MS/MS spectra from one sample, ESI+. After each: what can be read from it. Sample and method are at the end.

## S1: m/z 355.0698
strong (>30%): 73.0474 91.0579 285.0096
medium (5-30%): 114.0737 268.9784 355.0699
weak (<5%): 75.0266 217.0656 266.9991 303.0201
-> Likely siloxane background ion. Retention time: 10.9 min.

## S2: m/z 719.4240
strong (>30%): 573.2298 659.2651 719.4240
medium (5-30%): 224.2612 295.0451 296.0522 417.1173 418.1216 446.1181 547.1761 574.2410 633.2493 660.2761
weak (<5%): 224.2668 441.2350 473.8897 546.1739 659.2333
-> Ion formula probably C40H60N2NaO8+. Another ion of the same compound would help confirm this. Retention time: 10.8 min.

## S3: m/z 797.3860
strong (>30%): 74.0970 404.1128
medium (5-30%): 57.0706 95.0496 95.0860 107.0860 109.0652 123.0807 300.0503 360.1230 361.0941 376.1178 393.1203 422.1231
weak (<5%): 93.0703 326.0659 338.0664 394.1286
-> Ion formula probably C42H57N2O13+. This scan alone may not settle the call. Retention time: 11.3 min.
Peak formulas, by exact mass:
  57.0706 = C4H9+
  74.0970 = C4H12N+
  93.0703 = C7H9+
  95.0496 = C6H7O+
  95.0860 = C7H11+
  107.0860 = C8H11+
  109.0652 = C7H9O+
  123.0807 = C8H11O+
  300.0503 = C15H10NO6+
  326.0659 = C17H12NO6+
  338.0664 = C18H12NO6+
  360.1230 = C22H18NO4+
  376.1178 = C22H18NO5+
  394.1286 = C22H20NO6+
  404.1128 = C23H18NO6+
  422.1231 = C23H20NO7+

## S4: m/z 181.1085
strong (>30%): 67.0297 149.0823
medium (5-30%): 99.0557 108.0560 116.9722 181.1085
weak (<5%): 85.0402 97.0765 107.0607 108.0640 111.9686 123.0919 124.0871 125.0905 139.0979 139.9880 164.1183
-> Ion formula probably C8H13N4O+. Retention time: 11.3 min.
Peak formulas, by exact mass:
  67.0297 = C3H3N2+ loss of C5H10N2O
  99.0557 = C4H7N2O+ loss of C4H6N2
  108.0560 = C5H6N3+ loss of C3H7NO
  149.0823 = C7H9N4+ loss of CH4O
  181.1085 = C8H13N4O+ precursor

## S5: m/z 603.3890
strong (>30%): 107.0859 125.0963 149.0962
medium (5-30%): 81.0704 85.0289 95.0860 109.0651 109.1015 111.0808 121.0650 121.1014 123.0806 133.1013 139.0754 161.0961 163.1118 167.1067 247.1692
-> Ion formula probably C35H55O8+. Retention time: 11.1 min.
Peak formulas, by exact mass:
  81.0704 = C6H9+
  85.0289 = C4H5O2+
  95.0860 = C7H11+
  107.0859 = C8H11+
  109.0651 = C7H9O+
  109.1015 = C8H13+
  111.0808 = C7H11O+
  121.0650 = C8H9O+
  121.1014 = C9H13+
  123.0806 = C8H11O+
  125.0963 = C8H13O+
  133.1013 = C10H13+
  139.0754 = C8H11O2+
  149.0962 = C10H13O+
  161.0961 = C11H13O+
  163.1118 = C11H15O+
  167.1067 = C10H15O2+
  247.1692 = C16H23O2+

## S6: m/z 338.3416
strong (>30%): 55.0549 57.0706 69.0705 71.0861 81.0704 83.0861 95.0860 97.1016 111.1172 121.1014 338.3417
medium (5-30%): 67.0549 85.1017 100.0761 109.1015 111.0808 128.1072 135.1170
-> C22H44NO+; most likely C22H43NO as [M+H]+. No structure assigned. Likely class: Fatty Acyls. Retention time: 11.1 min.
Peak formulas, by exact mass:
  55.0549 = C4H7+
  57.0706 = C4H9+
  67.0549 = C5H7+
  69.0705 = C5H9+
  71.0861 = C5H11+
  81.0704 = C6H9+
  83.0861 = C6H11+
  85.1017 = C6H13+
  95.0860 = C7H11+
  97.1016 = C7H13+
  100.0761 = C5H10NO+
  109.1015 = C8H13+
  111.0808 = C7H11O+
  111.1172 = C8H15+
  121.1014 = C9H13+
  128.1072 = C7H14NO+
  135.1170 = C10H15+
  338.3417 = C22H44NO+ precursor

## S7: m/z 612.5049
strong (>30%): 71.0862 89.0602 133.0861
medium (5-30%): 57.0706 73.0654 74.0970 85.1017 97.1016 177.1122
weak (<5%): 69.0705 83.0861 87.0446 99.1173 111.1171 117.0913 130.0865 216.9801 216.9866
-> [M+NH4]+ of C32H66O9; a weak lead is CCCCCCCCCCCCOCCOCCOCCOCCOCCOCCOCCOCCOCCCC or something close to it. Likely class: Organooxygen compounds. Retention time: 11.4 min.
Peak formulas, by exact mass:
  57.0706 = C4H9+
  69.0705 = C5H9+
  71.0862 = C5H11+
  73.0654 = C4H9O+
  85.1017 = C6H13+
  87.0446 = C4H7O2+
  97.1016 = C7H13+
  117.0913 = C6H13O2+
Ranked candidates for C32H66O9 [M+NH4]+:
  CCCCCCCCCCCCOCCOCCOCCOCCOCCOCCOCCOCCOCCCC, p=0.65
  CCCCCCCCCCCCCCCCOCCOCCOCCOCCOCCOCCOCCOCCO, p=0.04
  something else, p=0.31

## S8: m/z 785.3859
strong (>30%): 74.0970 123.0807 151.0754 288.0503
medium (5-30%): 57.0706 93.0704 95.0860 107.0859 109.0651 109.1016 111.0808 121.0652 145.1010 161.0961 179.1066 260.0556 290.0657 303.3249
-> Ion formula probably C41H57N2O13+. Retention time: 11.2 min.
Peak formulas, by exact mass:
  57.0706 = C4H9+
  74.0970 = C4H12N+
  93.0704 = C7H9+
  95.0860 = C7H11+
  107.0859 = C8H11+
  109.0651 = C7H9O+
  109.1016 = C8H13+
  111.0808 = C7H11O+
  121.0652 = C8H9O+
  123.0807 = C8H11O+
  145.1010 = C11H13+
  151.0754 = C9H11O2+
  161.0961 = C11H13O+
  179.1066 = C11H15O2+
  260.0556 = C13H10NO5+
  288.0503 = C14H10NO6+
  290.0657 = C14H12NO6+

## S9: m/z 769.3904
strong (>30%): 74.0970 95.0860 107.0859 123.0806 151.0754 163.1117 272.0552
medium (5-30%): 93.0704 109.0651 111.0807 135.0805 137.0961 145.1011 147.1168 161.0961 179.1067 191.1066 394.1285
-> [M+H]+ of C41H56N2O12; a weak lead is CCCNCc1c2c(O)c3c(O)c(C)c4c(c3c1O)C(=O)C(C)(OC=CC(OC)C(C)C(OC(C)=O)C(C)C(O)C(C)C(O)C(C)C=CC=C(C)C(=O)N2)O4 or something close to it. Retention time: 11.0 min.
Peak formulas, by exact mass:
  74.0970 = C4H12N+
  93.0704 = C7H9+
  95.0860 = C7H11+
  107.0859 = C8H11+
  109.0651 = C7H9O+
  111.0807 = C7H11O+
  123.0806 = C8H11O+
  135.0805 = C9H11O+
  137.0961 = C9H13O+
  145.1011 = C11H13+
  147.1168 = C11H15+
  151.0754 = C9H11O2+
  161.0961 = C11H13O+
  163.1117 = C11H15O+
  179.1067 = C11H15O2+
  191.1066 = C12H15O2+
  272.0552 = C14H10NO5+
  394.1285 = C22H20NO6+
Ranked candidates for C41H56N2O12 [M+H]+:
  CCN(CC)C(=O)COc1cc2c(O)c3c(O)c(C)c4c(c13)C(=O)C(C)(OC=CC(OC)C(C)C(O)C(C)C(O)C(C)C(O)C(C)C=CC=C(C)C(=O)N2)O4, p=0.29
  CCCNCc1c2c(O)c3c(O)c(C)c4c(c3c1O)C(=O)C(C)(OC=CC(OC)C(C)C(OC(C)=O)C(C)C(O)C(C)C(O)C(C)C=CC=C(C)C(=O)N2)O4, p=0.07
  something else, p=0.64

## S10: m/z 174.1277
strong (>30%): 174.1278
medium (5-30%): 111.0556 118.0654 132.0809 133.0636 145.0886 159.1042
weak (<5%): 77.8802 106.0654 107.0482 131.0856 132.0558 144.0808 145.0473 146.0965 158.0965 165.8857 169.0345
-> [M+H]+ of C12H15N, probably 2,2,4-Trimethyl-1,2-dihydroquinoline, CC1=CC(C)(C)Nc2ccccc21. Likely class: Quinolines and derivatives. Retention time: 11.0 min.
Peak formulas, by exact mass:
  106.0654 = C7H8N+ loss of C5H8
  118.0654 = C8H8N+ loss of C4H8
  132.0809 = C9H10N+ loss of C3H6
  144.0808 = C10H10N+ loss of C2H6
  145.0886 = C10H11N+•
  146.0965 = C10H12N+ loss of C2H4
  158.0965 = C11H12N+ loss of CH4
  159.1042 = C11H13N+•
  174.1278 = C12H16N+ precursor
Ranked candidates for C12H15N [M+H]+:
  2,2,4-Trimethyl-1,2-dihydroquinoline, CC1=CC(C)(C)Nc2ccccc21, p=0.83
  something else, p=0.17

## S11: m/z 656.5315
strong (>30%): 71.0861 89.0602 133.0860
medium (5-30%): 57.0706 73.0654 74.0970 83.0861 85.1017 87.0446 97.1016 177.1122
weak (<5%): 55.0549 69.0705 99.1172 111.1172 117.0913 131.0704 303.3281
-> Likely CCCCCCCCCCCCCCCCOCCOCCOCCOCCOCCOCCOCCOCCOCCO or a close isomer (C34H70O10, [M+NH4]+). Likely class: Organooxygen compounds. Retention time: 11.3 min.
Peak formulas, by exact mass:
  57.0706 = C4H9+
  69.0705 = C5H9+
  71.0861 = C5H11+
  73.0654 = C4H9O+
  83.0861 = C6H11+
  85.1017 = C6H13+
  87.0446 = C4H7O2+
  97.1016 = C7H13+
  117.0913 = C6H13O2+
Ranked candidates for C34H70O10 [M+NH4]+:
  CCCCCCCCCCCCCCCCOCCOCCOCCOCCOCCOCCOCCOCCOCCO, p=0.71
  something else, p=0.29

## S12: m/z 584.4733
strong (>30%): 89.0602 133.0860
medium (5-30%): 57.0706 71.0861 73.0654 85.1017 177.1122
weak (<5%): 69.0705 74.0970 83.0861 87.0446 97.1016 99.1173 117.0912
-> [M+NH4]+ of C30H62O9; a weak lead is CCCCCCCCCCCCCCOCCOCCOCCOCCOCCOCCOCCOCCO or something close to it. Likely class: Organooxygen compounds. Retention time: 10.9 min.
Peak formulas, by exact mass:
  57.0706 = C4H9+
  71.0861 = C5H11+
  73.0654 = C4H9O+
  85.1017 = C6H13+
  87.0446 = C4H7O2+
  89.0602 = C4H9O2+
  133.0860 = C6H13O3+
  177.1122 = C8H17O4+
Ranked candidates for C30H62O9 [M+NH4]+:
  CCCCCCCCCCCCCCOCCOCCOCCOCCOCCOCCOCCOCCO, p=0.61
  something else, p=0.39

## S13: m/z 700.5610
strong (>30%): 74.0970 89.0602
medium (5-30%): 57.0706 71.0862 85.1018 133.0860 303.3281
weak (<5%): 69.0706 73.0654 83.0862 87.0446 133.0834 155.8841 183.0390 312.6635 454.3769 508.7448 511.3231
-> Low-mass fragments fit 133.0860 C6H13O3+, 89.0602 C4H9O2+. Retention time: 11.4 min.

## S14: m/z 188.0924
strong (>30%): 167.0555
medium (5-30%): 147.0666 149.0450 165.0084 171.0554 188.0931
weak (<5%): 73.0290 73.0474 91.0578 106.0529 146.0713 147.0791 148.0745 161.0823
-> Likely siloxane background ion. Retention time: 11.3 min.

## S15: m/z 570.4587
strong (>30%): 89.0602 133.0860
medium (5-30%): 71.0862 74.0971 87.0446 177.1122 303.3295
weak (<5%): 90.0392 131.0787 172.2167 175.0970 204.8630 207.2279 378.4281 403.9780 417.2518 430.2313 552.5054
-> Ion formula probably C29H64NO9+. Likely class: Organooxygen compounds. Retention time: 11.1 min.
Peak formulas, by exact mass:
  71.0862 = C5H11+
  87.0446 = C4H7O2+
  89.0602 = C4H9O2+
  133.0860 = C6H13O3+
  177.1122 = C8H17O4+
Ranked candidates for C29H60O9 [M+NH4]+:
  CCCCCCCCCCCCCOCCOCCOCCOCCOCCOCCOCCOCCO, p=0.18
  something else, p=0.82

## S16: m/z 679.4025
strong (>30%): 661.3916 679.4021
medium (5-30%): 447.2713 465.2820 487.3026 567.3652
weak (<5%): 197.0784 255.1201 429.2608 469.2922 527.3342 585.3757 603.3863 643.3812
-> [M+Na]+ of C35H60O11; a weak lead is Monensin B, COC(C(C)C(=O)O)C(C)C1OC2(CCC(C)(C3CCC(C)(C4OC(C5OC(O)(CO)C(C)CC5C)CC4C)O3)O2)CC(O)C1C or something close to it. Likely class: Fatty Acyls. Retention time: 11.0 min.
Peak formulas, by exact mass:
  429.2608 = C24H38NaO5+
  447.2713 = C24H40NaO6+
  465.2820 = C24H42NaO7+
  469.2922 = C27H42NaO5+
  487.3026 = C27H44NaO6+ loss of C8H16O5
  585.3757 = C33H54NaO7+ loss of C2H6O4
  661.3916 = C35H58NaO10+ loss of H2O
  679.4021 = C35H60NaO11+ precursor
Ranked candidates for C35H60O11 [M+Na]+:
  Monensin B, COC(C(C)C(=O)O)C(C)C1OC2(CCC(C)(C3CCC(C)(C4OC(C5OC(O)(CO)C(C)CC5C)CC4C)O3)O2)CC(O)C1C, p=0.43
  something else, p=0.57

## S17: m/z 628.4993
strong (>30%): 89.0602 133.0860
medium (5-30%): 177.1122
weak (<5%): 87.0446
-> [M+NH4]+ of C32H66O10; a weak lead is CCCCCCCCCCCCCCOCCOCCOCCOCCOCCOCCOCCOCCOCCO or something close to it. Likely class: Organooxygen compounds. Retention time: 10.8 min.
Peak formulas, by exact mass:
  87.0446 = C4H7O2+
  89.0602 = C4H9O2+
  133.0860 = C6H13O3+
  177.1122 = C8H17O4+
Ranked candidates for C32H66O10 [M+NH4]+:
  CCCCCCCCCCCCCCOCCOCCOCCOCCOCCOCCOCCOCCOCCO, p=0.66
  something else, p=0.34

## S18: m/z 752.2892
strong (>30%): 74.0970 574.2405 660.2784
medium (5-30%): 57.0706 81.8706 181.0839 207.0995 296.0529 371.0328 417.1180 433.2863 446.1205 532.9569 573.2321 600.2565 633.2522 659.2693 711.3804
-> C37H47NNaO14+; most likely C37H47NO14 as [M+Na]+. No structure assigned. This scan alone may not settle the call. Retention time: 11.3 min.
Peak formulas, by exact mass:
  57.0706 = C4H9+
  74.0970 = C4H12N+
  181.0839 = C8H14NaO3+
  207.0995 = C10H16NaO3+
  296.0529 = C14H11NNaO5+
  417.1180 = C21H21O9+
  446.1205 = C23H21NNaO7+
  574.2405 = C31H37NNaO8+ loss of C6H10O6
  600.2565 = C33H39NNaO8+ loss of C4H8O6
  633.2522 = C30H42NaO13+ loss of C7H5NO
  660.2784 = C35H43NNaO10+ loss of C2H4O4

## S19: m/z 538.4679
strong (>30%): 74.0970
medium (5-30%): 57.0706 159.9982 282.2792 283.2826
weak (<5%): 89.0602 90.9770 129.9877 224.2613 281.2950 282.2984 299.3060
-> Ion formula probably C29H64NO7+. This scan alone may not settle the call. Retention time: 10.8 min.
Peak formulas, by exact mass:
  57.0706 = C4H9+
  282.2792 = C18H36NO+

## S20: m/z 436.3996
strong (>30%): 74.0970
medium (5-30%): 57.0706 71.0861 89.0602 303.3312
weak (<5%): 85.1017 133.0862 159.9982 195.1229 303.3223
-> Ion formula probably C24H54NO5+. Likely class: Organooxygen compounds. Retention time: 11.0 min.
Peak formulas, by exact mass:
  57.0706 = C4H9+
  71.0861 = C5H11+

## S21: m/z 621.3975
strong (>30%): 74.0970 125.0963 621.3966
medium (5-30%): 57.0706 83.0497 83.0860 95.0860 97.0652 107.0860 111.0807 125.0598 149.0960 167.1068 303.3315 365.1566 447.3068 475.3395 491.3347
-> Mass differences fit C6H10O4 to 475.3395. Low-mass fragments fit 167.1068 C10H15O2+, 149.0960 C10H13O+, 125.0963 C8H13O+, 125.0598 C7H9O2+, 111.0807 C7H11O+, 107.0860 C8H11+, 97.0652 C6H9O+, 95.0860 C7H11+, 83.0860 C6H11+, 83.0497 C5H7O+. Retention time: 11.2 min.

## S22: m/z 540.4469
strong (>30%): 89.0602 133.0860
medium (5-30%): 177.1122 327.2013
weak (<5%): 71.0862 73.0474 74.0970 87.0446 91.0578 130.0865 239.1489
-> [M+NH4]+ of C28H58O8; a weak lead is CCCCCCCCCCCCCCOCCOCCOCCOCCOCCOCCOCCO or something close to it. Likely class: Organooxygen compounds. Retention time: 10.9 min.
Peak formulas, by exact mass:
  327.2013 = C14H31O8+
Ranked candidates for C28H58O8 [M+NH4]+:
  CCCCCCCCCCCCCCOCCOCCOCCOCCOCCOCCOCCO, p=0.60
  something else, p=0.40

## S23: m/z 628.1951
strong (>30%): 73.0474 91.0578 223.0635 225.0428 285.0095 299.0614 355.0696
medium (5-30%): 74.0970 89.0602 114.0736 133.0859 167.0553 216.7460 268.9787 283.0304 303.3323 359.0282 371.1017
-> Likely siloxane background ion. Retention time: 11.2 min.

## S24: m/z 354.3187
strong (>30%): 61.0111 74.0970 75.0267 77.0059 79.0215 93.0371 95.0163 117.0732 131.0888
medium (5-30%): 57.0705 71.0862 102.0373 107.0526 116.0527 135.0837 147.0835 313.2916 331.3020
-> No confident match or formula. Retention time: 11.3 min.

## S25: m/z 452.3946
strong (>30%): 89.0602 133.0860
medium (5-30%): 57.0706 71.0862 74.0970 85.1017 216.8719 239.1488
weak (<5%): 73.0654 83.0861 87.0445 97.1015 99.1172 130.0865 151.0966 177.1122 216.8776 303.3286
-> [M+NH4]+ of C24H50O6; a weak lead is CCCCCCCCCCCCCCOCCOCCOCCOCCOCCO or something close to it. Likely class: Organooxygen compounds. Retention time: 11.0 min.
Peak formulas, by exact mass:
  57.0706 = C4H9+
  71.0862 = C5H11+
  85.1017 = C6H13+
  239.1488 = C10H23O6+
Ranked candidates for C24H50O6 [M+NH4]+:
  CCCCCCCCCCCCCCOCCOCCOCCOCCOCCO, p=0.53
  something else, p=0.47

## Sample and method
Acquired on: Q Exactive HF
Preparation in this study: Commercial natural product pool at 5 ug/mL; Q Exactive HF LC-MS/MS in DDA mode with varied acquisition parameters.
Run details: method: DDA, MS2 resolution 60K; dose: 5 ug/mL; material: commercial natural products pool
Project: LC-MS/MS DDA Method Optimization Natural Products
